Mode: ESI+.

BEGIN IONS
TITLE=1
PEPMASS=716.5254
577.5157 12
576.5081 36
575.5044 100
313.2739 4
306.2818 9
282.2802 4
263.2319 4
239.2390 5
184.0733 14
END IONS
The ion is C39H75NO8P+. This scan alone may not settle the call. Eluted at 9.2 min.
Peak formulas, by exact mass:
- 184.0733 C5H15NO4P+
- 282.2802 C18H36NO+
- 313.2739 C19H37O3+
- 575.5044 C37H67O4+

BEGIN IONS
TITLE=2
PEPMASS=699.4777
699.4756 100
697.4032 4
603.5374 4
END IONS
Tentative composition C39H70O8P+. What was isolated is the M+2 isotope of that ion. Eluted at 9.5 min.

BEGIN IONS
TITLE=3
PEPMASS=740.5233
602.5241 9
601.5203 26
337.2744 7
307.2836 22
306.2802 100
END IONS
[M+H]+ of C41H74NO8P; a weak lead is LNAPE 18:2/N-18:2, CCCCCC=CCC=CCCCCCCCC(=O)NCCOP(=O)(O)OCC(O)COC(=O)CCCCCCCC=CCC=CCCCCC or something close to it. Eluted at 9.7 min.
Chance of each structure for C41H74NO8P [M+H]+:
- LNAPE 18:2/N-18:2, CCCCCC=CCC=CCCCCCCCC(=O)NCCOP(=O)(O)OCC(O)COC(=O)CCCCCCCC=CCC=CCCCCC, p=59%
- none of these, p=41%
Peak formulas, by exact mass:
- 306.2802 C20H36NO+
- 337.2744 C21H37O3+
- 601.5203 C39H69O4+

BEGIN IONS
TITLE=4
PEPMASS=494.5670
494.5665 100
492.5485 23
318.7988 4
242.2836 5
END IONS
The ion is C34H72N+. Eluted at 10.2 min.

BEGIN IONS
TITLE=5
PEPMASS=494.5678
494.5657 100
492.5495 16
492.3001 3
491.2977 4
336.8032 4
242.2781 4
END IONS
Tentative composition C34H72N+. Eluted at 10.2 min.

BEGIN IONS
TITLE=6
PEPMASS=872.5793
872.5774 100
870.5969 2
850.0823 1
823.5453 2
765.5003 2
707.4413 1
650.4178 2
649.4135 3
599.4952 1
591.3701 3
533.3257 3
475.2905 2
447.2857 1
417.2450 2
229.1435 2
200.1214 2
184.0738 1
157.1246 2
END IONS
Tentative composition C50H83NO9P+. This scan alone may not settle the call. Eluted at 10.9 min.
Peak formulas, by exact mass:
- 184.0738 C5H15NO4P+
- 229.1435 C12H21O4+
- 447.2857 C23H44O6P+
- 591.3701 C37H51O6+
- 649.4135 C36H60NO7P+•
- 650.4178 C36H61NO7P+
- 872.5774 C50H83NO9P+ precursor

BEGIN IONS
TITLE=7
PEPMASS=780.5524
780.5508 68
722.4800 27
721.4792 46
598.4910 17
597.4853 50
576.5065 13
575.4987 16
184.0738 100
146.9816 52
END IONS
Tentative composition C42H80NNaO8P+. Eluted at 11.3 min.
Peak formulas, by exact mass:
- 146.9816 C2H5NaO4P+
- 575.4987 C35H68NaO4+
- 721.4792 C39H71NaO8P+ (C3H9N lost)
- 780.5508 C42H80NNaO8P+ precursor

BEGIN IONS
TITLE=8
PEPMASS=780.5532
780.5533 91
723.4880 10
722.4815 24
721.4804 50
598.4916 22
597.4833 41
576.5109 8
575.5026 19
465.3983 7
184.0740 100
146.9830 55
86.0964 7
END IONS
Tentative composition C42H80NNaO8P+. Eluted at 11.4 min.
Peak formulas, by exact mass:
- 86.0964 C5H12N+
- 598.4916 C33H70NNaO4P+
- 721.4804 C39H71NaO8P+ (C3H9N lost)
- 780.5533 C42H80NNaO8P+ precursor

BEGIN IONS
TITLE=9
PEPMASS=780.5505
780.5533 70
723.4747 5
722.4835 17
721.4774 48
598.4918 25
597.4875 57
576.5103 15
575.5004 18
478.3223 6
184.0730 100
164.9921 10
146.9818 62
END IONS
Tentative composition C42H80NNaO8P+. Likely class: Glycerophospholipids. Eluted at 11.4 min.
Peak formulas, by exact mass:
- 146.9818 C2H5NaO4P+
- 164.9921 C2H7NaO5P+
- 575.5004 C35H68NaO4+
- 721.4774 C39H71NaO8P+ (C3H9N lost)
- 780.5533 C42H80NNaO8P+ precursor

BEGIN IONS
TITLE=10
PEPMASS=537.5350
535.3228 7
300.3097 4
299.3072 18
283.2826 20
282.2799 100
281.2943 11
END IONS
[M+H]+ of C34H68N2O2; a weak lead is N-[2-(hexadecanoylamino)ethyl]hexadecanamide, CCCCCCCCCCCCCCCC(=O)NCCNC(=O)CCCCCCCCCCCCCCC or something close to it. Likely class: Fatty Acyls. Eluted at 12.0 min.
Chance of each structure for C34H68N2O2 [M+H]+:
- N-[2-(hexadecanoylamino)ethyl]hexadecanamide, CCCCCCCCCCCCCCCC(=O)NCCNC(=O)CCCCCCCCCCCCCCC, p=68%
- none of these, p=32%
Peak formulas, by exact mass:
- 281.2943 C18H37N2+
- 282.2799 C18H36NO+
- 299.3072 C18H39N2O+

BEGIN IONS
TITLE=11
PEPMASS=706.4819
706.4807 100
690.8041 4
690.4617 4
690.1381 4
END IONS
Tentative composition C37H71NO9P+. What was isolated is the M+2 isotope of that ion. Eluted at 12.3 min.

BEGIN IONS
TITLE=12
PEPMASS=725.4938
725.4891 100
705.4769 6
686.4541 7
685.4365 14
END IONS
Tentative composition C39H73NaO8P+. What was isolated is the M+2 isotope of that ion. Eluted at 12.6 min.

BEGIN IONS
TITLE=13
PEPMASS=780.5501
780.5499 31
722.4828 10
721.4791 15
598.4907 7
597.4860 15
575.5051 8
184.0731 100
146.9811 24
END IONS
Tentative composition C42H80NNaO8P+. Eluted at 13.1 min.
Peak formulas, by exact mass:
- 146.9811 C2H5NaO4P+
- 575.5051 C37H67O4+
- 721.4791 C39H71NaO8P+ (C3H9N lost)
- 722.4828 C39H72NaO8P+•
- 780.5499 C42H80NNaO8P+ precursor

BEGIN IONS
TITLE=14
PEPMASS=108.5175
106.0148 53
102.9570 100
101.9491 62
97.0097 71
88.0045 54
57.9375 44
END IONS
Reads as inorganic or metal-containing ion. This scan alone may not settle the call. Eluted at 13.2 min.

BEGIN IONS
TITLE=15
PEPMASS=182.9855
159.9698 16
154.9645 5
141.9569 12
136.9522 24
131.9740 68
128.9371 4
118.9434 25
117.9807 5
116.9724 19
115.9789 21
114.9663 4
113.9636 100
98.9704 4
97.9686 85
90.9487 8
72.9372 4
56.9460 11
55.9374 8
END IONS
Reads as inorganic or metal-containing ion. Eluted at 13.4 min.

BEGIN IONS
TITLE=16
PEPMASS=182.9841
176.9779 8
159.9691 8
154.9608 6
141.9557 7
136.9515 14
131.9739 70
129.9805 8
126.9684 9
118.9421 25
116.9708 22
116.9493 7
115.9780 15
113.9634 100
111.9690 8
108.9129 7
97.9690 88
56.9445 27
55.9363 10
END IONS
Reads as inorganic or metal-containing ion. Eluted at 13.6 min.

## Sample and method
Source given for the study: food metagenome
Acquired on: maXis
This injection: extract: ethanol-water (19:1); setting: solid material, frozen; material: Pork_sausage; method: C18 reverse phase UHPLC, ESI positive, Bruker maXis impact HD
Project: GFOP - Food - Beverage - Data set 1
Repository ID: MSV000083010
